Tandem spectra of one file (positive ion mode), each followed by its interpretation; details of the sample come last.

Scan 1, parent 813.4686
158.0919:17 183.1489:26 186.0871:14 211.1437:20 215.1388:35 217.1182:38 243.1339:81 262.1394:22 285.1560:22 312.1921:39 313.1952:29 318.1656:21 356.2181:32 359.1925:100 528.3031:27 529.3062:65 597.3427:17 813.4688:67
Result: Small ions: 158.0919 C6H12N3O2+. Eluted at 206 s.

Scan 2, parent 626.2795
86.0963:22[C5H12N+] 110.0712:6[C5H8N3+] 147.0762:15[C5H11N2O3+] 217.1185:14[C9H17N2O4+] 227.1025:6[C10H15N2O4+] 244.1290:95[C10H18N3O4+] 314.1708:20[C14H24N3O5+] 354.1784:25 382.1742:8[C19H25N3NaO4+] 400.1840:14 422.1778:6 461.2000:6[C20H30N4NaO7+] 463.2154:11[C20H32N4NaO7+] 483.2204:36[C23H32N4NaO6+] 511.2152:16[C24H32N4NaO7+] 519.2280:13[C22H34N5NaO8+•] 529.2248:37[C24H34N4NaO8+] 626.2772:100[precursor]
Result: [M+Na]+ of C29H41N5O9; a weak lead is beta-casochemotide-1, CC(C)C(NC(=O)C1CCCN1C(=O)C(N)Cc1ccc(O)cc1)C(=O)NC(CCC(=O)O)C(=O)N1CCCC1C(=O)O or something close to it. A better scan would help confirm this. Eluted at 194 s.
Possible structures for C29H41N5O9 [M+Na]+ (probability): beta-casochemotide-1, CC(C)C(NC(=O)C1CCCN1C(=O)C(N)Cc1ccc(O)cc1)C(=O)NC(CCC(=O)O)C(=O)N1CCCC1C(=O)O 60% | other 40%

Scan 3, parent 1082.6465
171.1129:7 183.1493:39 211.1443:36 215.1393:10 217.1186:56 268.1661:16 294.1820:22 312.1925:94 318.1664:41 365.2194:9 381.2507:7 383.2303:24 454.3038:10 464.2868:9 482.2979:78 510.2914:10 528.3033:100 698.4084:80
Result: Small ions: 171.1129 C8H15N2O2+. Eluted at 200 s.

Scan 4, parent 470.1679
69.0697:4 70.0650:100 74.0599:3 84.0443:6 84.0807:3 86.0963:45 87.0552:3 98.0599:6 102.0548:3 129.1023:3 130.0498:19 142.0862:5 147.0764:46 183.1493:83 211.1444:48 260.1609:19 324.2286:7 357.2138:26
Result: Ion formula probably C21H28NO11+. This spectrum alone may not be enough to confirm it. Much of the strong signal is not assigned to this ion. Eluted at 179 s.

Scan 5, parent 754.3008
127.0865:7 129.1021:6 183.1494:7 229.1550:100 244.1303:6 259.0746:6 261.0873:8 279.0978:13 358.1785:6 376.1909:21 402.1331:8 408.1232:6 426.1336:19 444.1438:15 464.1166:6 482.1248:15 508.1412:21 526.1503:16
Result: Small ions: 127.0865 C6H11N2O+. Eluted at 214 s.

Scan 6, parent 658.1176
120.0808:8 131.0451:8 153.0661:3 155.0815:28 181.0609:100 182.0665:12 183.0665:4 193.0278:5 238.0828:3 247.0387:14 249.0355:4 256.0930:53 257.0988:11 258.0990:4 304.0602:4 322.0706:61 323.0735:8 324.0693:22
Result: Small ions: 155.0815 C7H11N2O2+, 120.0808 C8H10N+. Eluted at 189 s.

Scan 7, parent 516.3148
70.0655:100[C4H8N+] 72.0811:30[C4H10N+] 84.0448:11[C4H6NO+] 84.0812:24[C5H10N+] 86.0969:49[C5H12N+] 110.0718:11[C5H8N3+] 122.0722:8[C6H8N3+] 129.1031:26[C6H13N2O+] 147.0775:20 169.1348:10 197.1300:12 229.1583:8[C16H21O+] 244.1318:44 255.1112:23 272.1387:9[C15H18N3O2+] 401.2925:8 403.2336:9[C21H31N4O4+] 516.3179:27[precursor]
Result: Ion formula probably C22H42N7O7+. Another ion of the same compound would help confirm this. Eluted at 184 s.

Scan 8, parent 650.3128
84.0805:7[C5H10N+] 86.0963:15[C5H12N+] 129.1021:9[C6H13N2O+] 136.0757:14[C8H10NO+] 186.1240:14[C8H16N3O2+] 244.1296:7 244.1662:8 295.1450:7 324.1180:13 325.1562:7 343.1666:7 408.1869:48 491.2227:12 519.2169:7[C21H32N6NaO8+] 520.2020:11[C21H31N5NaO9+] 537.2297:100 633.2869:6[C27H42N6NaO10+] 650.3145:88[precursor]
Result: Likely formula C27H45N7O10 ([M+Na]+, ion C27H45N7NaO10+). A better scan would help confirm this. Eluted at 205 s.

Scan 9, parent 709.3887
86.0982:13 127.0893:8 155.0851:26[C12H11+] 186.1280:13[C13H16N+] 197.1336:6 214.1239:7 256.1357:10 284.0924:8 284.1315:100 300.1630:7[C7H22N7O6+] 314.1793:7[C8H24N7O6+] 369.2231:29 383.2032:6 397.2191:52 468.2935:13 496.2894:23 593.3090:8 610.3350:10
Result: Likely formula C32H52N8O10 ([M+H]+, ion C32H53N8O10+). Class: Carboxylic acids and derivatives. A better scan would help confirm this. Eluted at 217 s.

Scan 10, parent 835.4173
183.1497:20[C10H19N2O+] 189.0869:8[C7H13N2O4+] 197.1283:8[C10H17N2O2+] 211.1442:14[C11H19N2O2+] 215.1398:11 226.1195:8 229.1556:8 244.1298:17 312.1926:14 328.2241:8 425.2769:100 428.2153:29 575.2977:8 619.3392:9 658.3866:9 676.3640:11 720.3913:25 835.4145:82[precursor]
Result: Likely formula C36H60N8O13 ([M+Na]+, ion C36H60N8NaO13+). Another ion of the same compound would help confirm this. Eluted at 216 s.

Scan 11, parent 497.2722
70.0651:100[C4H8N+] 72.0807:16[C4H10N+] 84.0445:9[C4H6NO+] 84.0807:12[C5H10N+] 86.0963:19[C5H12N+] 110.0713:7[C5H8N3+] 115.0868:11[C5H11N2O+] 120.0806:9[C8H10N+] 129.1022:12[C6H13N2O+] 169.1338:13[C9H17N2O+] 186.0875:12[C7H12N3O3+] 187.0713:8[C7H11N2O4+] 198.1238:7[C9H16N3O2+] 204.0984:11[C7H14N3O4+] 213.1233:9[C10H17N2O3+] 226.1190:29[C10H16N3O3+] 284.1247:15[C12H18N3O5+] 301.1512:80[C12H21N4O5+]
Result: Ion formula probably C22H37N6O7+. Eluted at 221 s.
Possible structures for C22H36N6O7 [M+H]+ (probability): CC(C)C(NC(=O)C1CCCN1)C(=O)N1CCCC1C(=O)NC(CCC(N)=O)C(=O)NCC(=O)O (in silico) 11% | other 89%

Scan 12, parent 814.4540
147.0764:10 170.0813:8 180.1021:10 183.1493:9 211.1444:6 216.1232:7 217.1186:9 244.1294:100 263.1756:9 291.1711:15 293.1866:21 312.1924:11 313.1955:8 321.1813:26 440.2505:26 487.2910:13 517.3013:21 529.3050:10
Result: Small ions: 170.0813 C8H12NO3+, 147.0764 C5H11N2O3+. Eluted at 212 s.

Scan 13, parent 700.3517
84.0456:14 84.0820:16 86.0612:17 86.0976:37 110.0727:12 129.1041:25 189.0901:11 213.0909:18[C14H13O2+] 217.1215:15[C14H17O2+] 230.1178:100[C14H16NO2+] 231.1026:14[C14H15O3+] 244.1330:11[C15H18NO2+] 259.0974:28 314.1772:22[C8H24N7O6+] 354.1735:11[C10H24N7O7+] 359.1642:14[C24H23O3+] 372.1846:22 471.2552:13
Result: Ion formula probably C30H50N7O12+. A better scan would help confirm this. Eluted at 185 s.
Possible structures for C30H49N7O12 [M+H]+ (probability): CCC(C)C(NC(=O)C(CCC(=O)O)NC(=O)C(N)CCC(=O)O)C(=O)NC(C(=O)N1CCCC1C(=O)NC(CC(N)=O)C(=O)O)C(C)C 24% | CC(NC(=O)CN)C(=O)NC(CCC(=O)O)C(=O)NC(CCC(=O)O)C(=O)N1CCCC1C(=O)NC(C(=O)NC(C(=O)O)C(C)C)C(C)C 3% | other 73%

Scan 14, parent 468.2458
70.0650:100[C4H8N+] 72.0807:48[C4H10N+] 84.0443:12[C4H6NO+] 84.0807:23[C5H10N+] 86.0963:31[C5H12N+] 110.0712:24[C5H8N3+] 116.0706:33[C5H10NO2+] 120.0808:6[C8H10N+] 129.1022:29[C6H13N2O+] 136.0758:7[C8H10NO+] 141.1022:6[C7H13N2O+] 187.1080:21[C8H15N2O3+] 201.1238:7[C9H17N2O3+] 211.1084:31[C10H15N2O3+] 215.1396:7[C10H19N2O3+] 254.1510:12 270.1573:18 282.1466:8
Result: Ion formula probably C21H34N5O7+. Eluted at 181 s.

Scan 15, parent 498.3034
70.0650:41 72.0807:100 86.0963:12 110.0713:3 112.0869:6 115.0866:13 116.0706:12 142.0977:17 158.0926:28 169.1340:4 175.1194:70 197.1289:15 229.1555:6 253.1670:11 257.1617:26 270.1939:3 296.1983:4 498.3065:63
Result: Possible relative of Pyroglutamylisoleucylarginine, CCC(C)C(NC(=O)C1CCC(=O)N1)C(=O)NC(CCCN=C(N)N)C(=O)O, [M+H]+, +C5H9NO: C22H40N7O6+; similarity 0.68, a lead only. Small ions: 116.0706 C5H10NO2+, 115.0866 C5H11N2O+, 112.0869 C5H10N3+, 86.0963 C5H12N+, 72.0807 C4H10N+, 70.0650 C4H8N+. Eluted at 195 s.

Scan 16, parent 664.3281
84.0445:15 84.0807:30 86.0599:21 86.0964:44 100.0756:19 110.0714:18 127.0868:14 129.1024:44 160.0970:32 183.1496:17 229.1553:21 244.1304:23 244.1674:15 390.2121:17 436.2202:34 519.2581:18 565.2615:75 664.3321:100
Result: Ranked ion formulas (unconfirmed): C29H50N3O14+, score 0.09. Small ions: 160.0970 C7H14NO3+, 129.1024 C6H13N2O+, 127.0868 C6H11N2O+, 86.0964 C5H12N+, 86.0599 C4H8NO+, 84.0807 C5H10N+, 84.0445 C4H6NO+. Eluted at 213 s.

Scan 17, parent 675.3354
84.0439:6[C4H6NO+] 84.0802:8[C5H10N+] 86.0594:6[C4H8NO+] 86.0960:10[C5H12N+] 110.0705:6[C5H8N3+] 115.0868:5[C5H11N2O+] 127.0860:5[C6H11N2O+] 129.1017:10[C6H13N2O+] 136.0753:6[C8H10NO+] 143.1173:6[C7H15N2O+] 147.0757:6[C5H11N2O3+] 227.1016:5 233.1277:26[C13H17N2O2+] 244.1289:29[C10H18N3O4+] 245.1126:100[C10H17N2O5+] 261.1223:12 314.1709:8[C14H24N3O5+] 505.2307:25
Result: Likely formula C32H46N6O10 ([M+H]+, ion C32H47N6O10+). Eluted at 192 s.

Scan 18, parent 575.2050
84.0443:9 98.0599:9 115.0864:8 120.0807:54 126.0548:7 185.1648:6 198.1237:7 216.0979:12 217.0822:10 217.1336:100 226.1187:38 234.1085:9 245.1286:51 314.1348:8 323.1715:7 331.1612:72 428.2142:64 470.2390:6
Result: Ranked ion formulas (unconfirmed): C19H35N4O16+, score 0.23. Small ions: 120.0807 C8H10N+, 115.0864 C5H11N2O+, 84.0443 C4H6NO+. Eluted at 188 s.

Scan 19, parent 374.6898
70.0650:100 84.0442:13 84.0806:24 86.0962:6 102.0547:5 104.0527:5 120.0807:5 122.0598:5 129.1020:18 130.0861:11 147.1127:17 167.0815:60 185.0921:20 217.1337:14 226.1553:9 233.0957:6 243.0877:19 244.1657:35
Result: Small ions: 167.0815 C8H11N2O2+, 147.1127 C6H15N2O2+, 120.0807 C8H10N+, 86.0962 C5H12N+, 84.0806 C5H10N+, 84.0442 C4H6NO+, 70.0650 C4H8N+. Eluted at 213 s.

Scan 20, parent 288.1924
69.0698:10[C5H9+] 70.0650:10[C4H8N+] 72.0807:14[C4H10N+] 84.0807:3 86.0963:100[C5H12N+] 110.0713:3 118.0863:5[C5H12NO2+] 129.1023:10[C6H13N2O+] 171.1132:3 175.1079:3
Result: [M+H]+ of C13H25N3O4; a weak lead is Ile-Gly-Val, CCC(C)C(N)C(=O)NCC(=O)NC(C(=O)O)C(C)C or something close to it. Eluted at 180 s.
Possible structures for C13H25N3O4 [M+H]+ (probability): Ile-Gly-Val, CCC(C)C(N)C(=O)NCC(=O)NC(C(=O)O)C(C)C 56% | Leu-Gly-Val, CC(C)CC(N)C(=O)NCC(=O)NC(C(=O)O)C(C)C 6% | other 38%

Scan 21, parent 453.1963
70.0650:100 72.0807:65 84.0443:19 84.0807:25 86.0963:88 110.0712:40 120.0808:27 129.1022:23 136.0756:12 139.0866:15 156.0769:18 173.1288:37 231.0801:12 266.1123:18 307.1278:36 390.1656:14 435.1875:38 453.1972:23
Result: Ranked ion formulas (unconfirmed): C24H29N4O3S+, score 0.45. Small ions: 156.0769 C6H10N3O2+, 139.0866 C7H11N2O+, 136.0756 C8H10NO+, 129.1022 C6H13N2O+, 120.0808 C8H10N+, 110.0712 C5H8N3+, 86.0963 C5H12N+, 84.0807 C5H10N+, 84.0443 C4H6NO+, 72.0807 C4H10N+, 70.0650 C4H8N+. Eluted at 183 s.

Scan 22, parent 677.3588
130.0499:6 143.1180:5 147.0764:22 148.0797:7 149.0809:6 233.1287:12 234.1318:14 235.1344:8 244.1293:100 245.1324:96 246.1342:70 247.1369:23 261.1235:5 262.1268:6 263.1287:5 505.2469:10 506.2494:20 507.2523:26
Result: Small ions: 147.0764 C5H11N2O3+, 130.0499 C5H8NO3+. Eluted at 180 s.

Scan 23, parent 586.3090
84.0442:7[C4H6NO+] 84.0806:8[C5H10N+] 86.0961:29[C5H12N+] 129.1019:10[C6H13N2O+] 183.1491:13[C10H19N2O+] 185.0919:8[C8H13N2O3+] 211.1442:7[C11H19N2O2+] 213.0870:14[C9H13N2O4+] 217.1183:100[C9H17N2O4+] 227.1025:7[C10H15N2O4+] 229.1181:32[C10H17N2O4+] 229.1548:17[C11H21N2O3+] 244.1294:9[C10H18N3O4+] 257.1132:61[C11H17N2O5+] 302.0891:9[C13H12N5O4+] 342.1812:25[C21H26O4+•] 370.1970:8[C17H28N3O6+] 473.2418:8[C24H33N4O6+]
Result: Likely formula C26H43N5O10 ([M+H]+, ion C26H44N5O10+). A better scan would help confirm this. Eluted at 212 s.

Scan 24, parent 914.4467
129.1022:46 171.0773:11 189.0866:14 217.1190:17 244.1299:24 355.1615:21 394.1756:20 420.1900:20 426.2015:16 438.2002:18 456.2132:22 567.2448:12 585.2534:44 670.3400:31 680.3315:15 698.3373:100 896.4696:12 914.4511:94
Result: Small ions: 129.1022 C6H13N2O+. Eluted at 187 s.

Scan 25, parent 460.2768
69.0698:5[C5H9+] 70.0650:19[C4H8N+] 72.0807:4 84.0443:3 86.0963:100[C5H12N+] 110.0712:3 129.1022:4 143.1181:8[C7H15N2O+] 147.0765:3 159.0768:3 159.0919:3 171.1131:11[C8H15N2O2+] 173.1288:8[C8H17N2O2+] 177.0874:14[C6H13N2O4+] 201.1239:9[C9H17N2O3+] 228.1352:3 258.1458:3 329.1835:3
Result: Ion formula probably C20H38N5O7+. A better scan would help confirm this. Eluted at 203 s.

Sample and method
Sample origin: Escherichia coli
MS platform: Orbitrap ID-X
Method: Orbitrap ID-X LC-MS/MS
Extract: XAD resin
Dataset: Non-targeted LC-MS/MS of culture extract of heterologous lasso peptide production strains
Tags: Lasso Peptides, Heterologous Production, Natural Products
